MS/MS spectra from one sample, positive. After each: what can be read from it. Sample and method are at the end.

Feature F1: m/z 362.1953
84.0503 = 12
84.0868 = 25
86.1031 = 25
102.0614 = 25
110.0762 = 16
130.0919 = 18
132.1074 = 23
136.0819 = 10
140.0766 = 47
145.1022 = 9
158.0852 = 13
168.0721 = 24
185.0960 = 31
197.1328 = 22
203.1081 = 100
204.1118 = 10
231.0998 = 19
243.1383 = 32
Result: Peaks explained: 231.0998 C9H15N2O5+, 203.1081 C13H15O2+, 145.1022 C11H13+. Likely formula C15H27N3O7 ([M+H]+, ion C15H28N3O7+). Eluted at 2.5 min.

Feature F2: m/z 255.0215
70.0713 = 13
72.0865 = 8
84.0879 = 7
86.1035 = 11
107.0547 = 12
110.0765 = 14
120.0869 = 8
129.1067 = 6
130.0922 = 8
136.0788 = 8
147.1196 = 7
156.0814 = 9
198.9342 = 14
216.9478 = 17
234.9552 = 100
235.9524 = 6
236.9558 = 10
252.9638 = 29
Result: Reads as inorganic or metal-containing ion. Eluted at 2.5 min.

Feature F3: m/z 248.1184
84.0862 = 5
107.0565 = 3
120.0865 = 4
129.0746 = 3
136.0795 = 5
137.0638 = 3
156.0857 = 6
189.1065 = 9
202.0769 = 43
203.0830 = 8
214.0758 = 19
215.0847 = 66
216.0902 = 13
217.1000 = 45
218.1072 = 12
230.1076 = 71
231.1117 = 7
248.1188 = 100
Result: Precursor loses H2O to 230.1076, CH2O to 218.1072, C2H6O to 202.0769. Eluted at 2.5 min.

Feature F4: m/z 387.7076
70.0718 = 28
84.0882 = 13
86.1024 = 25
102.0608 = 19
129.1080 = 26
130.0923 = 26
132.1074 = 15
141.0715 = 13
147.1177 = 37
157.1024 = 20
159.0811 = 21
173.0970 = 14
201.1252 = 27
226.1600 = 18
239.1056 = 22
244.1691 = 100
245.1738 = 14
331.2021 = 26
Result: By mass alone: 157.1024 C12H13+, 147.1177 C11H15+, 141.0715 C11H9+. Eluted at 2.6 min.

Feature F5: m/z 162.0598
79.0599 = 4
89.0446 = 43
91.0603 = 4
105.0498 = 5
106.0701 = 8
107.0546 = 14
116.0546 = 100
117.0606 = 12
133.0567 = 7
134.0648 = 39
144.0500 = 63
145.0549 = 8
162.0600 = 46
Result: Likely formula C6H11NO2S ([M+H]+, ion C6H12NO2S+). This scan alone may not settle the call. Eluted at 2.6 min.

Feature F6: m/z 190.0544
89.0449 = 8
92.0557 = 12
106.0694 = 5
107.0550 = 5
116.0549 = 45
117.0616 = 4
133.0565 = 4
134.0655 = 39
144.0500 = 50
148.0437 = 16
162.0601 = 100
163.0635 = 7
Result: Reads as metal adduct ion. Eluted at 2.6 min.

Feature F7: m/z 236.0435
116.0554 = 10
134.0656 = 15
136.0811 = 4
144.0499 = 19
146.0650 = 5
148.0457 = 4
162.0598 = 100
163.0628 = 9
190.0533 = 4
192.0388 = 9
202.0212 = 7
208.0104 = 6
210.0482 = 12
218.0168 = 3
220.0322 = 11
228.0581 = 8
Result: Formula candidates: C8H14NO3S2+ (score 0.14, explains 46%). Eluted at 2.6 min.

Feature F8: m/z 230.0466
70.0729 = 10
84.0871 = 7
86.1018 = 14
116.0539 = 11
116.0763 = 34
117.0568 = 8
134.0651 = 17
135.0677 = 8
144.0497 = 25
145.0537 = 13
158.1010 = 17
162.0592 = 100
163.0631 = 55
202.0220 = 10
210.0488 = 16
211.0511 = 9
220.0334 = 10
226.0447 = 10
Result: Tentative composition C7H13NNaO4S+. This ion alone may not settle the call. Much of the strong signal is not assigned to this ion. Eluted at 2.6 min.

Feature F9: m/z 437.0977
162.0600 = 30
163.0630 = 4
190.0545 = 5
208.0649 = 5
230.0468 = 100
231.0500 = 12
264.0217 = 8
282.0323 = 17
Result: Tentative composition C20H18N2NaO8+. Eluted at 2.7 min.

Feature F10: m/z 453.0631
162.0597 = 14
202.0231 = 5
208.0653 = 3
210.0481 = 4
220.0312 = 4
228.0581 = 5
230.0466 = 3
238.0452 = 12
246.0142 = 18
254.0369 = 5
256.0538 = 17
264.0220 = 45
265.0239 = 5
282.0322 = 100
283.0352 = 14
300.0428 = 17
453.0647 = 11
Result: Formula candidates: C18H17N2O10S+ (score 0.11, explains 97%). Eluted at 2.7 min.

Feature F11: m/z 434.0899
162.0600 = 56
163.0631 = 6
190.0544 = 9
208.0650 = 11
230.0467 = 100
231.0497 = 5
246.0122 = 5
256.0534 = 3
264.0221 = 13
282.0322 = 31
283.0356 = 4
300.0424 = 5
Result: Formula candidates: C15H20N3O10S+ (score 0.16, explains 100%). Eluted at 2.7 min.

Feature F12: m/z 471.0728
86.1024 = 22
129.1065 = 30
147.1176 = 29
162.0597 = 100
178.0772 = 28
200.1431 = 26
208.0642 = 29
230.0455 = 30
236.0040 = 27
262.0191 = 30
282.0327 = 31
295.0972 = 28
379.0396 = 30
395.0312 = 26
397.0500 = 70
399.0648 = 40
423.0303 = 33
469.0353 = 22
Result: Formula candidates: C18H19N2O11S+ (score 0.19, explains 78%). Eluted at 2.7 min.

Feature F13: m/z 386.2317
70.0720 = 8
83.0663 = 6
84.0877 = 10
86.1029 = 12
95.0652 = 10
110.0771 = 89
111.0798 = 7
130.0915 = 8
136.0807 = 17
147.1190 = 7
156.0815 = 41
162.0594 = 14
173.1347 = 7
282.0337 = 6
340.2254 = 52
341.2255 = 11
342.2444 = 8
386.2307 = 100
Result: Tentative composition C18H32N3O6+. This scan alone may not settle the call. Eluted at 2.8 min.

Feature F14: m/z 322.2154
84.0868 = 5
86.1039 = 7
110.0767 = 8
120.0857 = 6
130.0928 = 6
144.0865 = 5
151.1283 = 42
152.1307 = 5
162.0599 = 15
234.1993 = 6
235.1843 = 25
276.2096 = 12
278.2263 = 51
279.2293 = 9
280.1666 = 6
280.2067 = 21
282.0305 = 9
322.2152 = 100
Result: Precursor loses C2H2O to 280.2067, C3H6 to 280.1666, CO2 to 278.2263, CH2O2 to 276.2096. Eluted at 2.8 min.

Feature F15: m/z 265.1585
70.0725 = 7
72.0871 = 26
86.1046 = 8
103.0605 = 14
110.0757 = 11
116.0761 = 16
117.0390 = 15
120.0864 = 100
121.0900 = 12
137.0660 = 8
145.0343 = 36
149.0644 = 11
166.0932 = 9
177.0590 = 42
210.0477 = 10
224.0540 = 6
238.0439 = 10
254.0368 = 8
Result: Likely formula C14H20N2O3 ([M+H]+, ion C14H21N2O3+). Much of the strong signal is not assigned to this ion. Eluted at 2.8 min.

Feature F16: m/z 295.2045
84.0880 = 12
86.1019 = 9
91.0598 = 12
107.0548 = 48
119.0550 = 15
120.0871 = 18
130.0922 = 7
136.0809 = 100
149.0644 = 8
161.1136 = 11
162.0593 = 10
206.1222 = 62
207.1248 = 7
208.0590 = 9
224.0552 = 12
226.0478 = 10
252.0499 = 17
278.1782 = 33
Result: Tentative composition C16H27N2O3+. This spectrum alone may not be enough to confirm it. Much of the strong signal is not assigned to this ion. Eluted at 2.8 min.

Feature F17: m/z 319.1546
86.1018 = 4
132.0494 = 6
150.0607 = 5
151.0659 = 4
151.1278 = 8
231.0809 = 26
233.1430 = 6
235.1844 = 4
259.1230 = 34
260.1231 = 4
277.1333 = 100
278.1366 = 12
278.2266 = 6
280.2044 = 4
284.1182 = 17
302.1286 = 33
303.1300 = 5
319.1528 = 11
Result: Precursor loses NH3 to 302.1286, H2O + NH3 to 284.1182. Eluted at 2.8 min.

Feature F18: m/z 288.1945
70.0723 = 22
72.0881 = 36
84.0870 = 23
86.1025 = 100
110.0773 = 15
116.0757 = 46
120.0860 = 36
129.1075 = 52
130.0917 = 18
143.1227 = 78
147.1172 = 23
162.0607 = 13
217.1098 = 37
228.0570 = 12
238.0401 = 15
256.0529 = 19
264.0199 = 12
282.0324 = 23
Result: Tentative composition C13H26N3O4+. This scan alone may not settle the call. Much of the strong signal is not assigned to this ion. Eluted at 2.8 min.

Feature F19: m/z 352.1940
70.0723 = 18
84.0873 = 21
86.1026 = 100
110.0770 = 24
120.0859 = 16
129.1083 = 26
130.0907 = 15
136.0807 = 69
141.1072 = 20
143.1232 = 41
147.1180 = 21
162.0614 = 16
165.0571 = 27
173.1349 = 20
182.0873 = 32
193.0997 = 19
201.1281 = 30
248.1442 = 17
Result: By mass alone: 147.1180 C11H15+. Eluted at 2.9 min.

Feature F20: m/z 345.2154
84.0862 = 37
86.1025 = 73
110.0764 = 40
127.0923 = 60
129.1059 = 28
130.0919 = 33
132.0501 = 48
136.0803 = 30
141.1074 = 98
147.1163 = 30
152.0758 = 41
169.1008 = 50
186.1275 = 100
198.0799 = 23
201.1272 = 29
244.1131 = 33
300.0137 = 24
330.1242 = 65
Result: Tentative composition C15H29N4O5+. Much of the strong signal is not assigned to this ion. Eluted at 2.9 min.

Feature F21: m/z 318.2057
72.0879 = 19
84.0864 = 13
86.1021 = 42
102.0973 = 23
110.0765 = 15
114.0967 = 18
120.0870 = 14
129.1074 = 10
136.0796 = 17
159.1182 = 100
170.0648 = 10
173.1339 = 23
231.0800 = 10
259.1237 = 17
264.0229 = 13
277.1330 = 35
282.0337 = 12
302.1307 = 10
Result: Tentative composition C14H28N3O5+. This scan alone may not settle the call. Much of the strong signal is not assigned to this ion. Eluted at 2.9 min.

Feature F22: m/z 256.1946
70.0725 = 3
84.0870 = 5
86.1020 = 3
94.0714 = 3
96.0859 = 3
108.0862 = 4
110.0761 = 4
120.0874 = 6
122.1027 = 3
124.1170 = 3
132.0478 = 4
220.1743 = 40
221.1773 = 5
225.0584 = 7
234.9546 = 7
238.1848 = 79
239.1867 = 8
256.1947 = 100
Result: Tentative composition C14H26NO3+. This scan alone may not settle the call. Eluted at 3.0 min.

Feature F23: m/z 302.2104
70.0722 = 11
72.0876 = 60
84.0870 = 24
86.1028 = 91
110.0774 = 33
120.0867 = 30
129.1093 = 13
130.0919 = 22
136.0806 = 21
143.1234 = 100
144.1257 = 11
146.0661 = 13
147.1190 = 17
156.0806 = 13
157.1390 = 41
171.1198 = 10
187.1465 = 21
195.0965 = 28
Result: Tentative composition C14H28N3O4+. Much of the strong signal is not assigned to this ion. Eluted at 3.0 min.

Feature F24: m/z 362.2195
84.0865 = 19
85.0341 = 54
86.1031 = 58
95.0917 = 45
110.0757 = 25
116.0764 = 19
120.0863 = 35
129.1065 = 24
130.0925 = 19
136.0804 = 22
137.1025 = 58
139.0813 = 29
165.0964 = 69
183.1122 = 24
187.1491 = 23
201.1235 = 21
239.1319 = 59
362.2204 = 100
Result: Tentative composition C17H32NO7+. This scan alone may not settle the call. Much of the strong signal is not assigned to this ion. Eluted at 3.0 min.

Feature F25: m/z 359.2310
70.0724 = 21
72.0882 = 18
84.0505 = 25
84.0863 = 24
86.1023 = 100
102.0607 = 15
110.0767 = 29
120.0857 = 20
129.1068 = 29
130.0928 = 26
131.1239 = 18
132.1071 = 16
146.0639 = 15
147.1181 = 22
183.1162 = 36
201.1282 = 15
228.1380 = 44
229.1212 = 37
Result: Ion formula C16H31N4O5+; adduct and structure open. This scan alone may not settle the call. Much of the strong signal is not assigned to this ion. Eluted at 3.0 min.

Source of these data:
Organism or sample type: Mus musculus
MS platform: impact
Study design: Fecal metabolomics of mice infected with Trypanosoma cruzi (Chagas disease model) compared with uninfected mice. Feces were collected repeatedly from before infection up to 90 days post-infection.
Health: healthy
Method: LC-MS C18 positive ESI, maXis Impact
Infection phase: post
Extract: 50% methanol
Material: feces
Latitude and longitude as deposited: 32.84 N, 117.26 W
Treatment: uninfected control
Time: day 24 post-infection
